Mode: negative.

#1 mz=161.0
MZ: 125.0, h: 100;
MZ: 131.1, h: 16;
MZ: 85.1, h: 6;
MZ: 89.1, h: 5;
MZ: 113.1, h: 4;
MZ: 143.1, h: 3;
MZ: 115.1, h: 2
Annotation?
Ion formula C6H3Cl2O-; adduct and structure open. A better scan would help confirm this. Retention time: 2598 s. Collision energy 35.

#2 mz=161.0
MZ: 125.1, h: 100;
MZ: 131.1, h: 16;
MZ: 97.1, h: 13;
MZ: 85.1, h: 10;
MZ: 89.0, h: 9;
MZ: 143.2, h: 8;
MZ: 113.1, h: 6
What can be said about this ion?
Ion formula C6H3Cl2O-; adduct and structure open. A better scan would help confirm this. Retention time: 2596 s. Collision energy 35.

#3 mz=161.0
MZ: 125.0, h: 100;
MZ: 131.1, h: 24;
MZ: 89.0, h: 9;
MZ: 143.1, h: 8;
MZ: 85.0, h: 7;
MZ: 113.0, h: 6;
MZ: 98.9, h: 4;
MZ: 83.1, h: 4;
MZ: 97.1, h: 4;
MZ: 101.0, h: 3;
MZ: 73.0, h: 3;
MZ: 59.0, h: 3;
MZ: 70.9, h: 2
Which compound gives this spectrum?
Ion formula C6H3Cl2O-; adduct and structure open. A better scan would help confirm this. Retention time: 2610 s. Collision energy 35.

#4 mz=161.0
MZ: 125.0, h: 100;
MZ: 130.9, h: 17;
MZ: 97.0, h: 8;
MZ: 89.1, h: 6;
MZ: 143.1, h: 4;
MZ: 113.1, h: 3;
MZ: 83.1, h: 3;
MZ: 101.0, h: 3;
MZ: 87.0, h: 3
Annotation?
Ion formula C6H3Cl2O-; adduct and structure open. A better scan would help confirm this. Retention time: 2615 s. Collision energy 35.

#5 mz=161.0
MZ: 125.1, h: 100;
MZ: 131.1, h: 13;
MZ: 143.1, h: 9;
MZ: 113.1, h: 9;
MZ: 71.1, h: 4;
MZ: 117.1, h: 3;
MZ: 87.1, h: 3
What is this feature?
Ion formula C6H3Cl2O-; adduct and structure open. A better scan would help confirm this. Retention time: 2605 s. Collision energy 35.

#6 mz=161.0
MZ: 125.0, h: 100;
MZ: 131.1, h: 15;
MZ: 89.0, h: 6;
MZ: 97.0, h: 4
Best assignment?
Ion formula C6H3Cl2O-; adduct and structure open. A better scan would help confirm this. Retention time: 2608 s. Collision energy 35.

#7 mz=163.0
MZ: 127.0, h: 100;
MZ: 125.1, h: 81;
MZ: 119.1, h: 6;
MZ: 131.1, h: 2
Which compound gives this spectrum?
Ion formula probably C6H3Cl2O-. The selected precursor is its M+2 isotope peak. Retention time: 2595 s. Collision energy 35.

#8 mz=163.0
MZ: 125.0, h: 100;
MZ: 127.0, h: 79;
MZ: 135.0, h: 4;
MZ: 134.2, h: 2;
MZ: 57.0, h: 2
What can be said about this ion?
Ion formula probably C6H3Cl2O-. The selected precursor is its M+2 isotope peak. Retention time: 2589 s. Collision energy 35.

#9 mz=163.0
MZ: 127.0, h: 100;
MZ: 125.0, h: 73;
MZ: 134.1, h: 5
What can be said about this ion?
Ion formula probably C6H3Cl2O-. The selected precursor is its M+2 isotope peak. Retention time: 2604 s. Collision energy 35.

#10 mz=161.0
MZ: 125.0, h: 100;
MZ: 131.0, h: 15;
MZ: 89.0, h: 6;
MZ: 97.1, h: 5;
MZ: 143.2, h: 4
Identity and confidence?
Ion formula C6H3Cl2O-; adduct and structure open. A better scan would help confirm this. Retention time: 2612 s. Collision energy 35.

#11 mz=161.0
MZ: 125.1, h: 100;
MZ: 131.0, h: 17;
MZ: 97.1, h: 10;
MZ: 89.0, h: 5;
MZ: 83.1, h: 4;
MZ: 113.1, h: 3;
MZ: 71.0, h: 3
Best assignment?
Ion formula C6H3Cl2O-; adduct and structure open. A better scan would help confirm this. Retention time: 2591 s. Collision energy 35.

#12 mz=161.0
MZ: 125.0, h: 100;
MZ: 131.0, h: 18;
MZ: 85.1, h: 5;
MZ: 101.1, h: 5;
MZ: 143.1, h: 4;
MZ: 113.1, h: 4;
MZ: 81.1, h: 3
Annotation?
Ion formula C6H3Cl2O-; adduct and structure open. A better scan would help confirm this. Retention time: 2619 s. Collision energy 35.

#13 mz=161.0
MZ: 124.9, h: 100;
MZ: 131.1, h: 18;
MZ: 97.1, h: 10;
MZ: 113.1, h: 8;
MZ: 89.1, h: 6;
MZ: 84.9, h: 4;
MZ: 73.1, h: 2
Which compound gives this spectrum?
Ion formula C6H3Cl2O-; adduct and structure open. A better scan would help confirm this. Retention time: 2600 s. Collision energy 35.

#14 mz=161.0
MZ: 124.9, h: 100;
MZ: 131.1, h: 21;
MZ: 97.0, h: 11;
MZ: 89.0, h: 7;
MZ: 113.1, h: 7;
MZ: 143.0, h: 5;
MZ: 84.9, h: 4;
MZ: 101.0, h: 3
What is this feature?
Ion formula C6H3Cl2O-; adduct and structure open. A better scan would help confirm this. Retention time: 2589 s. Collision energy 35.

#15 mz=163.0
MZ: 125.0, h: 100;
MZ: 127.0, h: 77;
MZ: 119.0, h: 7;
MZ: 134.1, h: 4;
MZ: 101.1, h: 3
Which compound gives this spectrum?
Ion formula probably C6H3Cl2O-. The selected precursor is its M+2 isotope peak. Retention time: 2600 s. Collision energy 35.

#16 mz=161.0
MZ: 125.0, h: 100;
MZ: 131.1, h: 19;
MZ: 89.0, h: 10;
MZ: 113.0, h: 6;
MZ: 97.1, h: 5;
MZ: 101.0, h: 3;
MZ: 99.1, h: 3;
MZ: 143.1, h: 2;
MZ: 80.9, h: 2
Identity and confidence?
Ion formula C6H3Cl2O-; adduct and structure open. A better scan would help confirm this. Retention time: 2601 s. Collision energy 35.

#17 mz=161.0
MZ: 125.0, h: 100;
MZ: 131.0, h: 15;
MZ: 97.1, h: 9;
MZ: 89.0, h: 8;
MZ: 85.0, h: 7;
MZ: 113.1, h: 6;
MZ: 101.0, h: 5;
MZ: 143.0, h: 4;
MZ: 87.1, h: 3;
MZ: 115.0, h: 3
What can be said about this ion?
Ion formula C6H3Cl2O-; adduct and structure open. A better scan would help confirm this. Retention time: 2617 s. Collision energy 35.

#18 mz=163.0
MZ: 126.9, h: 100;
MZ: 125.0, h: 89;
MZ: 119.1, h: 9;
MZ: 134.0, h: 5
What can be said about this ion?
Ion formula probably C6H3Cl2O-. The selected precursor is its M+2 isotope peak. Retention time: 2621 s. Collision energy 35.

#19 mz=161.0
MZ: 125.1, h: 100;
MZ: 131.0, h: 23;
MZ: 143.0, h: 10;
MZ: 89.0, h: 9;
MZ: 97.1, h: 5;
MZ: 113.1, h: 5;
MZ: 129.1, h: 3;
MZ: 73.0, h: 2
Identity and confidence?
Ion formula C6H3Cl2O-; adduct and structure open. A better scan would help confirm this. Retention time: 2621 s. Collision energy 35.

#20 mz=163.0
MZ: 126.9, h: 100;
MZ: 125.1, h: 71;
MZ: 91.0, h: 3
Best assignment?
Ion formula probably C6H3Cl2O-. The selected precursor is its M+2 isotope peak. Retention time: 2616 s. Collision energy 35.

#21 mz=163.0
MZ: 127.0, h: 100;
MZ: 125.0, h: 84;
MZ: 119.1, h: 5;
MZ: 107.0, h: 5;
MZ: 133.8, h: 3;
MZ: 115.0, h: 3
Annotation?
Ion formula probably C6H3Cl2O-. The selected precursor is its M+2 isotope peak. Retention time: 2618 s. Collision energy 35.

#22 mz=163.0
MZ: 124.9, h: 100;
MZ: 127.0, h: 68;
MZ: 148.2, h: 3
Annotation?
Ion formula probably C6H3Cl2O-. The selected precursor is its M+2 isotope peak. Retention time: 2597 s. Collision energy 35.

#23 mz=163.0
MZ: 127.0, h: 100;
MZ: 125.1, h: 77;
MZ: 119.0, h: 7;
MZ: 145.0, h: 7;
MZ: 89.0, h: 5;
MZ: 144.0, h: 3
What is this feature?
Ion formula probably C6H3Cl2O-. The selected precursor is its M+2 isotope peak. Retention time: 2611 s. Collision energy 35.

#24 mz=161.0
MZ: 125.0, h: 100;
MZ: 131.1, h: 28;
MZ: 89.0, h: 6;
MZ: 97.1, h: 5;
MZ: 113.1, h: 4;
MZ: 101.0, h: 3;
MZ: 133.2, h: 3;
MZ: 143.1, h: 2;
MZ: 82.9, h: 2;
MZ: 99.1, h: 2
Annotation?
Ion formula C6H3Cl2O-; adduct and structure open. A better scan would help confirm this. Retention time: 2607 s. Collision energy 35.

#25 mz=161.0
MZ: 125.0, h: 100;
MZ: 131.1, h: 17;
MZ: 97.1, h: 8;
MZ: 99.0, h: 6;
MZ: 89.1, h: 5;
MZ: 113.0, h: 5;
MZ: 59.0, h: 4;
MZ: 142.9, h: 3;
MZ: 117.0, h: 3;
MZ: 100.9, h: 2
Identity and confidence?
Ion formula C6H3Cl2O-; adduct and structure open. A better scan would help confirm this. Retention time: 2592 s. Collision energy 35.

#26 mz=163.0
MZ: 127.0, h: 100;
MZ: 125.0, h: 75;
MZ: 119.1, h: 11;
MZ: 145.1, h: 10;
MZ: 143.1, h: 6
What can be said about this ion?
Ion formula probably C6H3Cl2O-. The selected precursor is its M+2 isotope peak. Retention time: 2593 s. Collision energy 35.

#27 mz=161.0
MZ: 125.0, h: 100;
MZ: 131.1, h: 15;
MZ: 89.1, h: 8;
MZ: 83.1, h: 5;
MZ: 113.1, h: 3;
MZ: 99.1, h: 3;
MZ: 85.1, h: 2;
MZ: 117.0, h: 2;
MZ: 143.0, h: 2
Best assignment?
Ion formula C6H3Cl2O-; adduct and structure open. A better scan would help confirm this. Retention time: 2603 s. Collision energy 35.

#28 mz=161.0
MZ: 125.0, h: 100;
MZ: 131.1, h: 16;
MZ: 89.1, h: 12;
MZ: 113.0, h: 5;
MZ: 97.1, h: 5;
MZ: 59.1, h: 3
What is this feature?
Ion formula probably C6H3Cl2O-. May be an in-source fragment. Retention time: 2594 s. Collision energy 35.

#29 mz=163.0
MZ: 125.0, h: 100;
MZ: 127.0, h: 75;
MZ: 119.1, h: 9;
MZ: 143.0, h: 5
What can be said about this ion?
Ion formula probably C6H3Cl2O-. The selected precursor is its M+2 isotope peak. Retention time: 2612 s. Collision energy 35.

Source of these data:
Listed for the study as a whole: Jatropha curcas, blank sample
MS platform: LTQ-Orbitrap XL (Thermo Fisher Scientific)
Sample: organism: Jatropha curcas; isolate: KDRI2022_SE15_JC0004; tissue: fruit; dev stage: stage 4
Project: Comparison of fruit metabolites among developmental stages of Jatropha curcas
